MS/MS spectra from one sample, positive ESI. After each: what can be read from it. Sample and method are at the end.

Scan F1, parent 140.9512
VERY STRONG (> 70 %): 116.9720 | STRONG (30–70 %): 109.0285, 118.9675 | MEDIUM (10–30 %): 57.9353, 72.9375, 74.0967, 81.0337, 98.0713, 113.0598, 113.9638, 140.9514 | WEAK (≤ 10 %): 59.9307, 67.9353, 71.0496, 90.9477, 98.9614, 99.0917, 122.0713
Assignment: Unknown. Eluted at 712 s.

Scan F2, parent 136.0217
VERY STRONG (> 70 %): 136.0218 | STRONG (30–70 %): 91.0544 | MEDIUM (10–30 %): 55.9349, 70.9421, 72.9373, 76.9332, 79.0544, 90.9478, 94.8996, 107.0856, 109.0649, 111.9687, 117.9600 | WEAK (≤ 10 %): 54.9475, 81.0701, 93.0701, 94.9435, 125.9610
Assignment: Likely inorganic or metal-containing ion. Estimated probability 0.80. Eluted at 737 s.

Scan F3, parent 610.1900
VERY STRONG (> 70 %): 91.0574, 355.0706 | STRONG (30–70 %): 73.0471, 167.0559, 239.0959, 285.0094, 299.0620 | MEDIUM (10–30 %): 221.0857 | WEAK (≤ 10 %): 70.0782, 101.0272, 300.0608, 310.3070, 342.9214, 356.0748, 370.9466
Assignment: Likely siloxane background ion. Estimated probability 0.95. Eluted at 622 s.

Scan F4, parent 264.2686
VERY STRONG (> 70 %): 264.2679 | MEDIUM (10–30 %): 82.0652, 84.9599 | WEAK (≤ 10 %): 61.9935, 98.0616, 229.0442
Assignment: Ion formula probably C18H34N+. Eluted at 410 s.

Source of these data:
Organism: Homo sapiens
Acquired on: Q Exactive
Time: 10:00 h
Extract: 80% methanol
Material: saliva
Project: SEED - Saliva Dataset
Keywords: saliva, human, SEED
